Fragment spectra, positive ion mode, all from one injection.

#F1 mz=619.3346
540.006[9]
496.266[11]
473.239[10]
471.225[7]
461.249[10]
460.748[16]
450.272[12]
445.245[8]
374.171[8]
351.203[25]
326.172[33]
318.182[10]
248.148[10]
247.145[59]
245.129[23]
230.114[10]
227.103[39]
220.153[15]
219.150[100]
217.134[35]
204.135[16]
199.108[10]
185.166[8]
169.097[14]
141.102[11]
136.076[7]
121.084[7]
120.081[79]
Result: By mass alone: 169.097 C8H13N2O2+, 141.102 C7H13N2O+, 136.076 C8H10NO+, 120.081 C8H10N+. Possible markers: 120.081 (phenylalanine immonium). Formula candidates: C31H47N4O9+ (score 0.14, explains 93%). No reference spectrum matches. tR 271 s.

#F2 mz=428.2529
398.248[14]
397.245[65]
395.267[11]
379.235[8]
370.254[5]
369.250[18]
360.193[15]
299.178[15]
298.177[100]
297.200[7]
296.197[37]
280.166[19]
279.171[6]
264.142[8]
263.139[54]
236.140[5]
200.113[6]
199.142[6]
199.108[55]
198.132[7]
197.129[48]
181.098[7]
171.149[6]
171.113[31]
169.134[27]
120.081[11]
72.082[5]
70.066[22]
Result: By mass alone: 171.149 C9H19N2O+, 171.113 C8H15N2O2+, 169.134 C9H17N2O+, 120.081 C8H10N+. Formula: undetermined. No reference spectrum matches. tR 267 s.

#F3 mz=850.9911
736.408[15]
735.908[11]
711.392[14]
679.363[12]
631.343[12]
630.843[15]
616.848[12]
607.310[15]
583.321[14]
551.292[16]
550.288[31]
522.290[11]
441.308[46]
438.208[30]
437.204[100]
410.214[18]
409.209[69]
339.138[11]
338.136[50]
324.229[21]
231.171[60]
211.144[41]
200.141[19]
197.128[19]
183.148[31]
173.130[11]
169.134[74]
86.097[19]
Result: By mass alone: 169.134 C9H17N2O+. Formula: undetermined. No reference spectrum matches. tR 309 s.

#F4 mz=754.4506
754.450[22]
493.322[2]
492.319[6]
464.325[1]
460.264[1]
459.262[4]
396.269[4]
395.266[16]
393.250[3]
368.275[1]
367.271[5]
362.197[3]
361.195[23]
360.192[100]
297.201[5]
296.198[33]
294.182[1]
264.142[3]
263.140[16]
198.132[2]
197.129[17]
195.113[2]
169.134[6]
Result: Best ion formula, uncertain: C39H60N7O8+. tR 265 s.
Ranked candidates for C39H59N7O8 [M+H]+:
CC(C)C(NC(=O)C1CCCN1)C(=O)NC(C(=O)NC(C(=O)N1CCCC1C(=O)N1CCCC1C(=O)NC(Cc1ccccc1)C(=O)O)C(C)C)C(C)C (in silico): 0.07
CC(C)C(N)C(=O)N1CCCC1C(=O)NC(C(=O)NC(C(=O)N1CCCC1C(=O)N1CCCC1C(=O)NC(Cc1ccccc1)C(=O)O)C(C)C)C(C)C (in silico): 0.03
not listed: 0.90
Peak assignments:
m/z 169.134 C9H17N2O+
m/z 197.129 C10H17N2O2+
m/z 263.140 C14H19N2O3+
m/z 296.198 C15H26N3O3+
m/z 367.271 C19H35N4O3+
m/z 395.266 C20H35N4O4+
m/z 754.450 C39H60N7O8+ precursor

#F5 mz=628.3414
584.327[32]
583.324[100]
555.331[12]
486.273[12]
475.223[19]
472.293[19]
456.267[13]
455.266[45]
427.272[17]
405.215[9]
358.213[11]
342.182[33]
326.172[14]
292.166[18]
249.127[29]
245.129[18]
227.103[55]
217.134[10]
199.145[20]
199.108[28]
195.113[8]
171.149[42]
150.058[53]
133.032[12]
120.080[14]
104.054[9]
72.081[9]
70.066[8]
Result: By mass alone: 171.149 C9H19N2O+, 120.080 C8H10N+. Formula: undetermined. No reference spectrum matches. tR 282 s.

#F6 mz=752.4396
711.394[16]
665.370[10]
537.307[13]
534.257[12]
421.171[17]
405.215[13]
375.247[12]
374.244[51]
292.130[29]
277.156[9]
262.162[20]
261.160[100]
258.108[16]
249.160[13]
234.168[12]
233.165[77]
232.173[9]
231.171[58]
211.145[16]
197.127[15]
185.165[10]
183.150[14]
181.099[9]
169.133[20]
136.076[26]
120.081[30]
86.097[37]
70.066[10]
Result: By mass alone: 169.133 C9H17N2O+, 136.076 C8H10NO+, 120.081 C8H10N+, 86.097 C5H12N+. Possible markers: 136.076 (tyrosine immonium), 120.081 (phenylalanine immonium), 86.097 (leucine or isoleucine immonium). Formula: undetermined. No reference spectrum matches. tR 316 s.

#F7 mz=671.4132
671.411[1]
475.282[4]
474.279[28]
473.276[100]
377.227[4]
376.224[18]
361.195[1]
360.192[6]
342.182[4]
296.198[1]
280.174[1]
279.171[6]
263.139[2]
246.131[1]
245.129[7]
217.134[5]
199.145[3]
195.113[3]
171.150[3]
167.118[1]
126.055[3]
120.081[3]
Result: [M+H]+ of C35H54N6O7; a weak lead is CC(C)CC(NC(=O)C(Cc1ccccc1)NC(=O)C1CCCN1C(=O)C1CCCN1C(=O)C(NC(=O)C(N)C(C)C)C(C)C)C(=O)O or something close to it. tR 271 s.
Ranked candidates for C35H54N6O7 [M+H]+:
CC(C)CC(NC(=O)C(Cc1ccccc1)NC(=O)C1CCCN1C(=O)C1CCCN1C(=O)C(NC(=O)C(N)C(C)C)C(C)C)C(=O)O: 0.58
CCC(C)C(NC(=O)C(Cc1ccccc1)NC(=O)C1CCCN1C(=O)C1CCCN1C(=O)C(NC(=O)C(N)C(C)C)C(C)C)C(=O)O (in silico): 0.05
not listed: 0.37
Peak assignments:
m/z 217.134 C13H17N2O+
m/z 245.129 C14H17N2O2+
m/z 279.171 C15H23N2O3+
m/z 360.192 C19H26N3O4+
m/z 376.224 C20H30N3O4+
m/z 473.276 C25H37N4O5+
m/z 671.411 C35H55N6O7+ precursor

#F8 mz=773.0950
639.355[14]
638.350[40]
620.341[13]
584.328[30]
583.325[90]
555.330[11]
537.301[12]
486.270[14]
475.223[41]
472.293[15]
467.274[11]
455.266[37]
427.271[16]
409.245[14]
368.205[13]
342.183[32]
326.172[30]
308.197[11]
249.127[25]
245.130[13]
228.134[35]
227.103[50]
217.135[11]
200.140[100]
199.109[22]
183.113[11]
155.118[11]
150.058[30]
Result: By mass alone: 155.118 C8H15N2O+. Formula: undetermined. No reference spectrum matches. tR 309 s.

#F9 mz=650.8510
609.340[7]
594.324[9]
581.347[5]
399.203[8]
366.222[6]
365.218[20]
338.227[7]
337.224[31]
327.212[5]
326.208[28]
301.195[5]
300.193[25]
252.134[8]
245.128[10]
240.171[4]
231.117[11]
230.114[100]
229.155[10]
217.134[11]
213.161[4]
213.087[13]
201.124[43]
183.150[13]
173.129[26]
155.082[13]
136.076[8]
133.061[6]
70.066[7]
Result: By mass alone: 173.129 C8H17N2O2+, 155.082 C7H11N2O2+, 136.076 C8H10NO+. Formula: undetermined. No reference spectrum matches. tR 276 s.

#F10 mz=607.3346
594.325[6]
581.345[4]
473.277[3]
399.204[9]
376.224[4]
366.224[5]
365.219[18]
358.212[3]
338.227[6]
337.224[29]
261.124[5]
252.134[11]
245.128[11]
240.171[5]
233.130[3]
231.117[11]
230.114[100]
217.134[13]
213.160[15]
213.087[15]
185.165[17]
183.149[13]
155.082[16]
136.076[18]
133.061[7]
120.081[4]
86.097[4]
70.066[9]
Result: By mass alone: 155.082 C7H11N2O2+, 136.076 C8H10NO+. Possible markers: 136.076 (tyrosine immonium). Formula candidates: C30H47N4O9+ (score 0.18, explains 93%). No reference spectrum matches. tR 273 s.

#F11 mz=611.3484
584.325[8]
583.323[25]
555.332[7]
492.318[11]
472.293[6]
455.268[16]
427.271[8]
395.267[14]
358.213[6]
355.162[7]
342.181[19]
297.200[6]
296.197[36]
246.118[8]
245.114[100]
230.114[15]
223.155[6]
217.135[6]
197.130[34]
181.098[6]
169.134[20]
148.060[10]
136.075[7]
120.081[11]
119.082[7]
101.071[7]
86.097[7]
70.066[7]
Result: By mass alone: 169.134 C9H17N2O+, 148.060 C5H10NO4+, 101.071 C4H9N2O+, 86.097 C5H12N+. Formula: undetermined. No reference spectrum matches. tR 280 s.

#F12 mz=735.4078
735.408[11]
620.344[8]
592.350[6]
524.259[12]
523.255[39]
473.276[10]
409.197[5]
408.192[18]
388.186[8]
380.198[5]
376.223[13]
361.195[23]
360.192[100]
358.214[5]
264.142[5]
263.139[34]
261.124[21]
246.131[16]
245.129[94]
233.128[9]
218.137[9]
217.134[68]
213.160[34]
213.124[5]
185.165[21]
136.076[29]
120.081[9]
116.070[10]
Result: [M+H]+ of C39H54N6O8; a weak lead is CC(C)CC(N)C(=O)NC(C(=O)NC(Cc1ccc(O)cc1)C(=O)N1CCCC1C(=O)NC(Cc1ccccc1)C(=O)N1CCCC1C(=O)O)C(C)C or something close to it. tR 268 s.
Ranked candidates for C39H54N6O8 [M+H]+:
CC(C)CC(N)C(=O)NC(C(=O)NC(Cc1ccc(O)cc1)C(=O)N1CCCC1C(=O)NC(Cc1ccccc1)C(=O)N1CCCC1C(=O)O)C(C)C: 0.38
CCC(C)C(NC(=O)C(N)C(C)C)C(=O)NC(Cc1ccc(O)cc1)C(=O)N1CCCC1C(=O)NC(Cc1ccccc1)C(=O)N1CCCC1C(=O)O (in silico): 0.03
not listed: 0.59
Peak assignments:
m/z 116.070 C5H10NO2+
m/z 120.081 C8H10N+
m/z 136.076 C8H10NO+
m/z 185.165 C10H21N2O+
m/z 213.124 C10H17N2O3+
m/z 213.160 C11H21N2O2+
m/z 217.134 C13H17N2O+
m/z 233.128 C13H17N2O2+
m/z 245.129 C14H17N2O2+
m/z 261.124 C14H17N2O3+
m/z 263.139 C14H19N2O3+
m/z 360.192 C19H26N3O4+
m/z 376.223 C20H30N3O4+
m/z 388.186 C20H26N3O5+
m/z 408.192 C23H26N3O4+
m/z 473.276 C25H37N4O5+
m/z 523.255 C28H35N4O6+
m/z 592.350 C33H46N5O5+
m/z 620.344 C34H46N5O6+
m/z 735.408 C39H55N6O8+ precursor

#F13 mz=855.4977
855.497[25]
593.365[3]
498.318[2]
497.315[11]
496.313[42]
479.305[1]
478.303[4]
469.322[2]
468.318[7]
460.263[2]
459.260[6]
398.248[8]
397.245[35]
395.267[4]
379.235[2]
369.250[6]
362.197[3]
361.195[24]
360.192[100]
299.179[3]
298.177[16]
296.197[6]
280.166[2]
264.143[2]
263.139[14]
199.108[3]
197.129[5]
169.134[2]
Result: [M+H]+ of C43H66N8O10; a weak lead is CC(C)C(NC(=O)C(NC(=O)C1CCCN1C(=O)C(N)C(C)O)C(C)C)C(=O)NC(C(=O)N1CCCC1C(=O)N1CCCC1C(=O)NC(Cc1ccccc1)C(=O)O)C(C)C or something close to it. tR 268 s.
Ranked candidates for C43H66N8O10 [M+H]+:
CC(C)C(NC(=O)C(NC(=O)C1CCCN1C(=O)C(N)C(C)O)C(C)C)C(=O)NC(C(=O)N1CCCC1C(=O)N1CCCC1C(=O)NC(Cc1ccccc1)C(=O)O)C(C)C: 0.60
not listed: 0.40
Peak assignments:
m/z 197.129 C10H17N2O2+
m/z 263.139 C14H19N2O3+
m/z 296.197 C15H26N3O3+
m/z 478.303 C24H40N5O5+
m/z 496.313 C24H42N5O6+
m/z 855.497 C43H67N8O10+ precursor

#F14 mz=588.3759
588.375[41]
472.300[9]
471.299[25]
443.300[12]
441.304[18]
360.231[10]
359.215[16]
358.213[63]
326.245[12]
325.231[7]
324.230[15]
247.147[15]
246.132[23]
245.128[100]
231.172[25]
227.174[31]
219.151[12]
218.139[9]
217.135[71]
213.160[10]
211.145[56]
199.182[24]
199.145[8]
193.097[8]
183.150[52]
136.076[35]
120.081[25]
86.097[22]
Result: [M+H]+ of C31H49N5O6; a weak lead is CCC(C)C(NC(=O)C1CCCN1C(=O)C(N)Cc1ccccc1)C(=O)NC(CC(C)C)C(=O)NC(C(=O)O)C(C)C or something close to it. Class: Polypeptides. tR 277 s.
Ranked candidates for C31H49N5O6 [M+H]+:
CCC(C)C(NC(=O)C(NC(=O)C1CCCN1C(=O)C(N)Cc1ccccc1)C(C)CC)C(=O)NC(C(=O)O)C(C)C: 0.15
CCC(C)C(NC(=O)C1CCCN1C(=O)C(N)Cc1ccccc1)C(=O)NC(CC(C)C)C(=O)NC(C(=O)O)C(C)C: 0.04
not listed: 0.81
Peak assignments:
m/z 86.097 C5H12N+
m/z 120.081 C8H10N+
m/z 136.076 C8H10NO+
m/z 193.097 C10H13N2O2+
m/z 199.145 C10H19N2O2+
m/z 213.160 C11H21N2O2+
m/z 245.128 C14H17N2O2+
m/z 358.213 C20H28N3O3+
m/z 443.300 C22H41N3O6+•
m/z 588.375 C31H50N5O6+ precursor

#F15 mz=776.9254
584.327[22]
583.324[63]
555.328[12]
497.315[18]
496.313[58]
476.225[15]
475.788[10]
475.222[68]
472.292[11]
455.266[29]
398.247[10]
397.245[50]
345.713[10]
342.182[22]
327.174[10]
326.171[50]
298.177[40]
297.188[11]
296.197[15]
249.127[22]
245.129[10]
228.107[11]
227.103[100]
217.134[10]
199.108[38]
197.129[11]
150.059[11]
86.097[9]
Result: By mass alone: 86.097 C5H12N+. Formula: undetermined. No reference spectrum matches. tR 297 s.

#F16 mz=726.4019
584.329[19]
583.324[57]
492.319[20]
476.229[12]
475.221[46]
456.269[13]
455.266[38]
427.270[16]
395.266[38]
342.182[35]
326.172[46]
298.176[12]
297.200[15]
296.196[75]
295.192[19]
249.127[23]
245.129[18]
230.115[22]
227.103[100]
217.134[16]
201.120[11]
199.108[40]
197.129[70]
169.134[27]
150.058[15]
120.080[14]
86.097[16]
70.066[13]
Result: By mass alone: 120.080 C8H10N+, 86.097 C5H12N+. Possible markers: 86.097 (leucine or isoleucine immonium). Formula: undetermined. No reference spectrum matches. tR 299 s.

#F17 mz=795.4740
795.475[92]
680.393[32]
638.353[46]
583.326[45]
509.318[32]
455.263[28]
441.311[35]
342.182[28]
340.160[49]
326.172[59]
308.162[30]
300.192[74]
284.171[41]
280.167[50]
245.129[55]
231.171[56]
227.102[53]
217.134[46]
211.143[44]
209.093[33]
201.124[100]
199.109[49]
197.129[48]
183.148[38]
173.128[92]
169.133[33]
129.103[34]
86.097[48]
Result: By mass alone: 173.128 C8H17N2O2+, 169.133 C9H17N2O+, 86.097 C5H12N+. Possible markers: 86.097 (leucine or isoleucine immonium). Formula: undetermined. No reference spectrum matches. tR 293 s.

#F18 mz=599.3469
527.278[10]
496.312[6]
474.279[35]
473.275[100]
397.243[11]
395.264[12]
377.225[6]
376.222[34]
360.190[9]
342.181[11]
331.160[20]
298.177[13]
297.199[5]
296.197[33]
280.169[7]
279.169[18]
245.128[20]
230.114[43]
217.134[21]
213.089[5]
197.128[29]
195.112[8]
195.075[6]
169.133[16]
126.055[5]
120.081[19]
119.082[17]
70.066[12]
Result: By mass alone: 126.055 C6H8NO2+, 120.081 C8H10N+, 119.082 C4H11N2O2+. Possible markers: 120.081 (phenylalanine immonium). Formula: undetermined. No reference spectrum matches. tR 289 s.

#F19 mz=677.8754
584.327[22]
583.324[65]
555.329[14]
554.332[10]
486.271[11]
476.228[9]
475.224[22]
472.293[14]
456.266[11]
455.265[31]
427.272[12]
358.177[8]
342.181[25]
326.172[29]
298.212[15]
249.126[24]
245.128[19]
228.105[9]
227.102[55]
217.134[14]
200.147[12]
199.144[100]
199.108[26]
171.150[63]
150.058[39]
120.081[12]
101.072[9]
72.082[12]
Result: By mass alone: 171.150 C9H19N2O+, 120.081 C8H10N+. Formula: undetermined. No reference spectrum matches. tR 294 s.

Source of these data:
Source given for the study: food metagenome
Mass spectrometer: maXis
Material: Cheese_cow_semi_hard_or_soft
Setting: solid material, frozen
Method: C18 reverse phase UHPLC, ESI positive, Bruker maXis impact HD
Extract: ethanol-water (19:1)
Dataset: GFOP - Food - Beverage - Data set 1
Tags: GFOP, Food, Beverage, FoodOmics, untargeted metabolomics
